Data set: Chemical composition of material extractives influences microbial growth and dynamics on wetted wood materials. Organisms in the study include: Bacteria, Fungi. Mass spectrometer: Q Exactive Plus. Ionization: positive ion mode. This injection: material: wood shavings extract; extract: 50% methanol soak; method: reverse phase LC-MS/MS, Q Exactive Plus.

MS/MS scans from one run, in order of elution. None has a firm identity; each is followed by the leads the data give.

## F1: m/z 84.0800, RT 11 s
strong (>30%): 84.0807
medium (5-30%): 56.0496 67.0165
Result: Neutral losses: C2H4 to 56.0496. Likely formula C5H9N ([M+H]+, ion C5H10N+). This scan alone may not settle the call.
Structure candidates for C5H9N [M+H]+, most likely first: 2-methyl-1-azabicyclo[1.1.1]pentane, CC1C2CN1C2 0.34; 1,2,3,6-Tetrahydropyridine, C1=CCNCC1 0.15; 2-Methylbutyronitrile, CCC(C)C#N 0.08; not listed 0.43

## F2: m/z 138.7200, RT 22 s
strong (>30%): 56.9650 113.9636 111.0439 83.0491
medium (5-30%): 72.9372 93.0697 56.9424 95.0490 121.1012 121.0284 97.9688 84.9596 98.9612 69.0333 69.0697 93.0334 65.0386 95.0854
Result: No formula scored well. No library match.

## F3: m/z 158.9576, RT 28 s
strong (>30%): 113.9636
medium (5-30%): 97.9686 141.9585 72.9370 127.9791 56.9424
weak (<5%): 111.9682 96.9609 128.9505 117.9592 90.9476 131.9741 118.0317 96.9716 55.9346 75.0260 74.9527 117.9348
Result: Likely inorganic or metal-containing ion.

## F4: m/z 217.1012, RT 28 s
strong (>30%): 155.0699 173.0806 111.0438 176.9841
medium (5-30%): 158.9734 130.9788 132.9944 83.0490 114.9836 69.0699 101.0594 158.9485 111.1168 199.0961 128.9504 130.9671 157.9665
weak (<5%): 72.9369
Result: Small ions: 111.1168 C8H15+, 69.0699 C5H9+. No formula scored well. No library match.

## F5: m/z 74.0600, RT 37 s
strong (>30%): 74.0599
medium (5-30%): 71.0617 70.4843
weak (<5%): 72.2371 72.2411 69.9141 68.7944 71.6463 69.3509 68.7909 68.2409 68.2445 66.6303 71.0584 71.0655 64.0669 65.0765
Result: Best ion formula, uncertain: C3H8NO+.

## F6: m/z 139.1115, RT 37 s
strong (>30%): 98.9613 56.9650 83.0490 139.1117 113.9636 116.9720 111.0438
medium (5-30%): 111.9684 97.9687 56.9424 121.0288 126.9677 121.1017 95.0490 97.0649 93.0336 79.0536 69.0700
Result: Neutral losses: H2O to 121.1017, C4H8 to 83.0490. Fragments: 121.1017 C9H13+, 97.0649 C6H9O+, 95.0490 C6H7O+, 83.0490 C5H7O+. Ion formula C9H15O+; adduct and structure open. Much of the strong signal is not assigned to this ion.

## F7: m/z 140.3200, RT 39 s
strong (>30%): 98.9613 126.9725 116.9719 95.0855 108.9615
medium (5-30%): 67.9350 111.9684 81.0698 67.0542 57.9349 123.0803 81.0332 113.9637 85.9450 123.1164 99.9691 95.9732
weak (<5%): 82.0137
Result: No formula scored well. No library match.

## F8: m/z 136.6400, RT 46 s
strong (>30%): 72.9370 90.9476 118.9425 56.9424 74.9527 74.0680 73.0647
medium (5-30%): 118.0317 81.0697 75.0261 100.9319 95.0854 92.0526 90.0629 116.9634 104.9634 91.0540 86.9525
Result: No formula scored well. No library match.

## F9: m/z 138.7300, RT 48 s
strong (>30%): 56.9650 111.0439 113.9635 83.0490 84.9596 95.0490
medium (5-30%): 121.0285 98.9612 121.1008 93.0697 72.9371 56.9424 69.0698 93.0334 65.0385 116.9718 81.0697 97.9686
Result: No formula scored well. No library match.

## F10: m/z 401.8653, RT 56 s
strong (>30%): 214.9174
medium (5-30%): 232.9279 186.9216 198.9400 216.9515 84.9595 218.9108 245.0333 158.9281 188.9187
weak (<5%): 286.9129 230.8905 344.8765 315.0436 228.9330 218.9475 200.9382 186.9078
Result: Likely inorganic or metal-containing ion.

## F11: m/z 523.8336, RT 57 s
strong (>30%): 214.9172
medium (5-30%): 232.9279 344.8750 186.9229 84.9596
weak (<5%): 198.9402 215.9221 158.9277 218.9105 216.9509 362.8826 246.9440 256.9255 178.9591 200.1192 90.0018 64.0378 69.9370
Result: Likely inorganic or metal-containing ion.

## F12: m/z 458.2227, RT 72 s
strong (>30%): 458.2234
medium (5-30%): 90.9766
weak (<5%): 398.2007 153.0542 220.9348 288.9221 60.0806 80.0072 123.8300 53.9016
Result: Neutral losses: C2H4O2 to 398.2007. Small ions: 60.0806 C3H10N+. No formula scored well. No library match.

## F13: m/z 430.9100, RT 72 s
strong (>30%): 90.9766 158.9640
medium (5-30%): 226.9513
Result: Likely inorganic or metal-containing ion.

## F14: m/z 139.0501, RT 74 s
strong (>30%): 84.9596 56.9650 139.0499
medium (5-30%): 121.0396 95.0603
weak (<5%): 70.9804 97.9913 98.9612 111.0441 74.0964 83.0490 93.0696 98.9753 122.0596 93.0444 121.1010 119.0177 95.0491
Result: Neutral losses: H2O to 121.0396. Ion formula C6H7N2O2+; adduct and structure open. Much of the strong signal is not assigned to this ion.

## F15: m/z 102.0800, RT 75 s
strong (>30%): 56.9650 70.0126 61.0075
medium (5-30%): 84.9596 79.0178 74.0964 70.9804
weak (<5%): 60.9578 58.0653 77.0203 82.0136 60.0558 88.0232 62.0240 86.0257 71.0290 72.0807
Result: No formula scored well. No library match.
